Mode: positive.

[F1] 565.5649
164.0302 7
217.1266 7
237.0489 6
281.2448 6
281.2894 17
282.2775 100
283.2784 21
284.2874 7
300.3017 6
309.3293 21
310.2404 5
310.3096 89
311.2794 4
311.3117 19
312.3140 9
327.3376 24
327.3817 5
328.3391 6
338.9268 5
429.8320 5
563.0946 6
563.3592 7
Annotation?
Likely N-[2-(hexadecanoylamino)ethyl]octadecanamide, CCCCCCCCCCCCCCCCCC(=O)NCCNC(=O)CCCCCCCCCCCCCCC or a close isomer (C36H72N2O2, [M+H]+). This scan alone may not settle the call. Estimated probability 0.74. RT = 688 s.
Ranked candidates for C36H72N2O2 [M+H]+: 74% N-[2-(hexadecanoylamino)ethyl]octadecanamide, CCCCCCCCCCCCCCCCCC(=O)NCCNC(=O)CCCCCCCCCCCCCCC | 26% other
Peak formulas, by exact mass: 281.2448: C18H33O2+ | 282.2775: C18H36NO+ | 310.3096: C20H40NO+ | 327.3376: C20H43N2O+

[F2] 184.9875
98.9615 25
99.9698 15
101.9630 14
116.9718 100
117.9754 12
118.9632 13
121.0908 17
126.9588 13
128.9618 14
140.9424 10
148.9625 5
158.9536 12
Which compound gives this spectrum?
Reads as inorganic or metal-containing ion. This scan alone may not settle the call. Estimated probability 0.75. RT = 700 s

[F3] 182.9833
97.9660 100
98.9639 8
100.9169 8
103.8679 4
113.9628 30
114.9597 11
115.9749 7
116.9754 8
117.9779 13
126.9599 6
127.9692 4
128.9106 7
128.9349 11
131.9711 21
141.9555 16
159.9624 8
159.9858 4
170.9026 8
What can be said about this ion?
Reads as inorganic or metal-containing ion. This scan alone may not settle the call. Estimated probability 0.65. RT = 786 s

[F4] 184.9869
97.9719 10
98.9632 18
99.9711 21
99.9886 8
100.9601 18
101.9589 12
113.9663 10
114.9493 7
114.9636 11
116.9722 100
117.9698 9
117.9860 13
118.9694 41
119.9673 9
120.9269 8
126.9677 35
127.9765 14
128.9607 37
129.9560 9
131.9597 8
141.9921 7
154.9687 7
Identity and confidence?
Reads as inorganic or metal-containing ion. This scan alone may not settle the call. Estimated probability 0.74. RT = 742 s

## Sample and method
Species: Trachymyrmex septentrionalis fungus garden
Mass spectrometer: maXis
This injection: method: C18 UHPLC, maXis Q-TOF ESI; material: fungus garden; extract: DCM:MeOH 2:1
Study: 20180213 NSF FGA metadata MassIVE
